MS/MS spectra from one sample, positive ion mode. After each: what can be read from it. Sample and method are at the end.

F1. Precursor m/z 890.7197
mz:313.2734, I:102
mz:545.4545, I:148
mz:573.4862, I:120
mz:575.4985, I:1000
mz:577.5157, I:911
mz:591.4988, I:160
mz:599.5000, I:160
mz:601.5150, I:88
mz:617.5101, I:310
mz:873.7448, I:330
Composition C57H96NO6+; not identified further. Retention time: 581 s.
Annotated peaks: m/z 313.2734 C19H37O3+ | m/z 545.4545 C35H61O4+ | m/z 573.4862 C37H65O4+ | m/z 577.5157 C37H69O4+ | m/z 591.4988 C37H67O5+ | m/z 599.5000 C39H67O4+ | m/z 601.5150 C39H69O4+ | m/z 617.5101 C39H69O5+

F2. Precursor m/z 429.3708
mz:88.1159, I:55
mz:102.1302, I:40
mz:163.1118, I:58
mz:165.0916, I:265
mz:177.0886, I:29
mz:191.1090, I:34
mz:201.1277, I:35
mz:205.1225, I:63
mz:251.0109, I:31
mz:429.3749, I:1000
Composition C29H49O2+; not identified further. This scan alone may not settle the call. Retention time: 583 s.
Annotated peaks: m/z 163.1118 C11H15O+ | m/z 165.0916 C10H13O2+ | m/z 201.1277 C14H17O+ | m/z 205.1225 C13H17O2+ | m/z 429.3749 C29H49O2+ (precursor)

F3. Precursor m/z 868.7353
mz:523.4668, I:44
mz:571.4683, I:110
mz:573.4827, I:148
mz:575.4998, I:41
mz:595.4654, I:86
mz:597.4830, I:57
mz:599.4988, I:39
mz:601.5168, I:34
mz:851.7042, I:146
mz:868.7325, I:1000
Composition C55H98NO6+; not identified further. This scan alone may not settle the call. Retention time: 589 s.

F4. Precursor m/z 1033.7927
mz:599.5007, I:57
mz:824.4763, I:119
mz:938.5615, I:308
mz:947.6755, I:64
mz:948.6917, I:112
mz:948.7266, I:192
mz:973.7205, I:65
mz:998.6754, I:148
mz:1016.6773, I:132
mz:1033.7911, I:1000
Tentative composition C67H105N2O6+. This ion alone may not settle the call. Retention time: 590 s.

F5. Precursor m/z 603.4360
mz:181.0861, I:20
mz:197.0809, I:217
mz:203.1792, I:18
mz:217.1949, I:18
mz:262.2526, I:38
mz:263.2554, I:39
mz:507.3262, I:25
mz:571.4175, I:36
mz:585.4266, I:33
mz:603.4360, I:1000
Mass differences fit H2O to 585.4266. Tentative formulas, best first: C32H63N2O6S+ (score 0.13, explains 88%). Retention time: 599 s.

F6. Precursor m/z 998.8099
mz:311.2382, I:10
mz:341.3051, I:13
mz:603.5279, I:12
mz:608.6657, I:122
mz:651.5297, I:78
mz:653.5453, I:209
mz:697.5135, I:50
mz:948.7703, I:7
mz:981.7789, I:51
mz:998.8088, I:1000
Tentative composition C63H109NNaO6+. This ion alone may not settle the call. Retention time: 619 s.
Annotated peaks: m/z 311.2382 C22H31O+ | m/z 341.3051 C21H41O3+ | m/z 651.5297 C41H72NaO4+ | m/z 653.5453 C41H74NaO4+ | m/z 697.5135 C45H70NaO4+ | m/z 998.8088 C63H109NNaO6+ (precursor)

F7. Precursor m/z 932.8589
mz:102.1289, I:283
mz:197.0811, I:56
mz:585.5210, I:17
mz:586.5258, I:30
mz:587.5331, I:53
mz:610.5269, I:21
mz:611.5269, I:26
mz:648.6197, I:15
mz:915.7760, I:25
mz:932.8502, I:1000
Small ions: 102.1289 C6H16N+. Retention time: 622 s.

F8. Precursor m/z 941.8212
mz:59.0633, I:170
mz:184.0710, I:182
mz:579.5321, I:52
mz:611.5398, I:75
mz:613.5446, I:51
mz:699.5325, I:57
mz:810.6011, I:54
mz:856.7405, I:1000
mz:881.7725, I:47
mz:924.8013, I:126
Tentative composition C59H109N2O6+. This ion alone may not settle the call. Retention time: 631 s.
Annotated peaks: m/z 579.5321 C37H71O4+ | m/z 856.7405 C54H98NO6+ (C5H11N lost) | m/z 881.7725 C56H101N2O5+ (C3H8O lost) | m/z 924.8013 C59H106NO6+ (NH3 lost)

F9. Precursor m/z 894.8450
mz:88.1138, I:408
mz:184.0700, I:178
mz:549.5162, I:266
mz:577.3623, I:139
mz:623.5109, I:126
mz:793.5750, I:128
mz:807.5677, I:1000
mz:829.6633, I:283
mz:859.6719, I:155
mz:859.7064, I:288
Tentative composition C56H112NO6+. Retention time: 635 s.

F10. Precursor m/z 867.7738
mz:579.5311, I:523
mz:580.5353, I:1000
Composition C55H104NaO5+; not identified further. This ion alone may not settle the call. Retention time: 659 s.

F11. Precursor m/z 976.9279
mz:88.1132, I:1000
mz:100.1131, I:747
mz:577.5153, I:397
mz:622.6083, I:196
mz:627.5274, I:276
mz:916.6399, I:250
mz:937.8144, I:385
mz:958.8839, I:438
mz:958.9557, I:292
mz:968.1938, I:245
Tentative composition C62H122NO6+. This scan alone may not settle the call. Retention time: 664 s.

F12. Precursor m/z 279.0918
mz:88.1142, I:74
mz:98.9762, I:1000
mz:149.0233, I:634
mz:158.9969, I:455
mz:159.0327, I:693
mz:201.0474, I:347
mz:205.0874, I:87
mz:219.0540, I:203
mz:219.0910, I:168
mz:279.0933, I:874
Composition C18H16OP+; not identified further. Some main peaks are unassigned, so the spectrum may be mixed. Retention time: 670 s.

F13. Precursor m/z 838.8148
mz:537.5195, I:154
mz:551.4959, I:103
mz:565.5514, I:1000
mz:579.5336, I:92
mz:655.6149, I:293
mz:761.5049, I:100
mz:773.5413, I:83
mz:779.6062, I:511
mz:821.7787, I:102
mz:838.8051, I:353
Composition C53H108NO5+; not identified further. This scan alone may not settle the call. Retention time: 671 s.

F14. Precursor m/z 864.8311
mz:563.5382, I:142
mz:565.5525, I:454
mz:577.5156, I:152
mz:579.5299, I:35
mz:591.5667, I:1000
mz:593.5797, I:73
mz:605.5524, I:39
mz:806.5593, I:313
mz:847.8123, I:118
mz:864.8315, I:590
Tentative composition C55H110NO5+. This scan alone may not settle the call. Retention time: 671 s.

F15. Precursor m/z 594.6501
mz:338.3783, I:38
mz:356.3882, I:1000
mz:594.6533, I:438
Tentative composition C40H84NO+. Retention time: 683 s.
Annotated peaks: m/z 356.3882 C23H50NO+ | m/z 594.6533 C40H84NO+ (precursor)

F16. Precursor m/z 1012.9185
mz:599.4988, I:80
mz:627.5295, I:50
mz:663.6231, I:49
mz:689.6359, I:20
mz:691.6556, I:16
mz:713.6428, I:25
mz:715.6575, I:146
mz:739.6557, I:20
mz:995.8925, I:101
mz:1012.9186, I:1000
Composition C65H122NO6+; not identified further. Retention time: 685 s.

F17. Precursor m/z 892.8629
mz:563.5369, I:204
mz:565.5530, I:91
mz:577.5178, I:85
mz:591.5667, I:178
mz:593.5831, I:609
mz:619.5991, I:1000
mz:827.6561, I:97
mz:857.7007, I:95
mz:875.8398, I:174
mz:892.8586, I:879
Mass differences fit NH3 to 875.8398. Retention time: 686 s.

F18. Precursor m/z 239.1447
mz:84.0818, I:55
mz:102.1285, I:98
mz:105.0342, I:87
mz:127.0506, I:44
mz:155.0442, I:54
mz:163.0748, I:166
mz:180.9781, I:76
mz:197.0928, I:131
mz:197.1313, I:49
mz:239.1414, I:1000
Small ions: 102.1285 C6H16N+. Retention time: 717 s.

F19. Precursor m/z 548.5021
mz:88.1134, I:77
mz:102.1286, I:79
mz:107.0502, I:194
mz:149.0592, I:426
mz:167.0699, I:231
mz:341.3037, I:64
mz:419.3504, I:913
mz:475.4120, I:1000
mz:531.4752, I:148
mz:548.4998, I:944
[M+NH4]+ of C35H62O3; probably Irganox 1076, CCCCCCCCCCCCCCCCCCOC(=O)CCc1cc(C(C)(C)C)c(O)c(C(C)(C)C)c1 or a near isomer. Class: Fatty Acyls. Retention time: 723 s.
Structure candidates for C35H62O3 [M+NH4]+, most likely first: Irganox 1076, CCCCCCCCCCCCCCCCCCOC(=O)CCc1cc(C(C)(C)C)c(O)c(C(C)(C)C)c1 (38%) | octadecyl 3-(2,3-ditert-butyl-4-hydroxyphenyl)propanoate, CCCCCCCCCCCCCCCCCCOC(=O)CCc1ccc(O)c(C(C)(C)C)c1C(C)(C)C (3%) | something else (59%)
Annotated peaks: m/z 107.0502 C7H7O+ | m/z 149.0592 C9H9O2+ | m/z 167.0699 C9H11O3+ | m/z 341.3037 C21H41O3+ | m/z 419.3504 C27H47O3+ | m/z 475.4120 C31H55O3+ (C4H11N lost) | m/z 531.4752 C35H63O3+ (NH3 lost) | m/z 548.4998 C35H66NO3+ (precursor)

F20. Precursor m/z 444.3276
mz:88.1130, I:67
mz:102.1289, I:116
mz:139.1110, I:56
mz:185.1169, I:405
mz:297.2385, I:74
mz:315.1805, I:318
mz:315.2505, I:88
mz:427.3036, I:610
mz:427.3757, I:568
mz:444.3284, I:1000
Mass differences fit NH3 to 427.3036. Small ions: 102.1289 C6H16N+, 88.1130 C5H14N+. Retention time: 742 s.

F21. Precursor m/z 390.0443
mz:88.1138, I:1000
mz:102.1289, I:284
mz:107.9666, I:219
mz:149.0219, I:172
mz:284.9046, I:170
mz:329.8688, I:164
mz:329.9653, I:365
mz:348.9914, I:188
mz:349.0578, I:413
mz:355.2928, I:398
Small ions: 102.1289 C6H16N+. Retention time: 755 s.

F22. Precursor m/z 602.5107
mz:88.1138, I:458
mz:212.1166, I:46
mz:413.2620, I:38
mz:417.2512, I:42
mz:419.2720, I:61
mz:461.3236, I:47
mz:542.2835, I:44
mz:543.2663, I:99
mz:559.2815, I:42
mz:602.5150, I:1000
Tentative composition C38H68NO4+. Retention time: 775 s.

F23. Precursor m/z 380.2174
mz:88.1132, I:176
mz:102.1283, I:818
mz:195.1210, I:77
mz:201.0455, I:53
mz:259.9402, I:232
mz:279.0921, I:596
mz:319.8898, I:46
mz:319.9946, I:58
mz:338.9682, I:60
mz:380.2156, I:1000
Small ions: 102.1283 C6H16N+, 88.1132 C5H14N+. Retention time: 830 s.

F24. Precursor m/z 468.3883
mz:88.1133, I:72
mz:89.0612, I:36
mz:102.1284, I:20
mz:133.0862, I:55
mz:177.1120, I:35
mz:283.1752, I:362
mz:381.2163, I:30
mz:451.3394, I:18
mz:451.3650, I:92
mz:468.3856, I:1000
Mass differences fit NH3 to 451.3650. Small ions: 102.1284 C6H16N+, 88.1133 C5H14N+. Retention time: 847 s.

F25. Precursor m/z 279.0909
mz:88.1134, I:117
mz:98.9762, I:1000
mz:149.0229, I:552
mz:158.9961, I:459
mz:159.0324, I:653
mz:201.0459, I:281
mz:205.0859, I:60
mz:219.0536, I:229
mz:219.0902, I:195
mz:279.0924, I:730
Likely metal adduct ion. Retention time: 850 s.

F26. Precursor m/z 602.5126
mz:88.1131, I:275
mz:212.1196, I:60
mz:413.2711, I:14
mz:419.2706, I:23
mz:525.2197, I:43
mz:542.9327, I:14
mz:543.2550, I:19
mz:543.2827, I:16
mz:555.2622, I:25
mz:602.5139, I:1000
Small ions: 88.1131 C5H14N+. Tentative formulas, best first: C38H68NO4+ (score 0.19, explains 39%). Retention time: 858 s.

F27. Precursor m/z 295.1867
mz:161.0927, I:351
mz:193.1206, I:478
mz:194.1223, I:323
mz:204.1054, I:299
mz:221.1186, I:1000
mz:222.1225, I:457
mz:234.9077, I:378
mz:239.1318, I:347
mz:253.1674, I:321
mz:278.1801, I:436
Unknown. Retention time: 877 s.

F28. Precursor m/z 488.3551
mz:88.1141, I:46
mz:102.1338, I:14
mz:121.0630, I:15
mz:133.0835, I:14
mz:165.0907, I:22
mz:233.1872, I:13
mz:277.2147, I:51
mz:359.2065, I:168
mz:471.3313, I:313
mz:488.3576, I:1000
Tentative composition C26H50NO7+. The call may need more than this one scan. Retention time: 888 s.
Structure candidates for C26H46O7 [M+NH4]+, most likely first: CC(C)(C)CC(C)(C)c1ccc(OCCOCCOCCOCCOCCOCCO)cc1 (40%) | something else (60%)
Annotated peaks: m/z 165.0907 C10H13O2+ | m/z 359.2065 C18H31O7+ | m/z 471.3313 C26H47O7+ (NH3 lost) | m/z 488.3576 C26H50NO7+ (precursor)

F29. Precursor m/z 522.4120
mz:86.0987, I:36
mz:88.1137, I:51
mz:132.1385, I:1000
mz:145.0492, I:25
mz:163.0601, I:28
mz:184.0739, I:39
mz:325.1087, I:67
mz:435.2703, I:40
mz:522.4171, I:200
Small ions: 132.1385 C7H18NO+. Tentative formulas, best first: C31H56NO5+ (score 0.51, explains 59%). Retention time: 948 s.

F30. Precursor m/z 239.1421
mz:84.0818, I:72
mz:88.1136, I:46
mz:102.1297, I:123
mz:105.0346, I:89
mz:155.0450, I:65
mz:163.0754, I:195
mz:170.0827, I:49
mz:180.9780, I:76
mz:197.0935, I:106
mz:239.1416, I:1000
Small ions: 84.0818 C5H10N+. Retention time: 956 s.

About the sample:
Species: Mus musculus
Study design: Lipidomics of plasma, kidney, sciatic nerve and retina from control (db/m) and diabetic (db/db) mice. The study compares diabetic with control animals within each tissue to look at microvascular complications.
Enos background: +/+
Health: diabetic
Genotype: db/db
Material: kidney
Project: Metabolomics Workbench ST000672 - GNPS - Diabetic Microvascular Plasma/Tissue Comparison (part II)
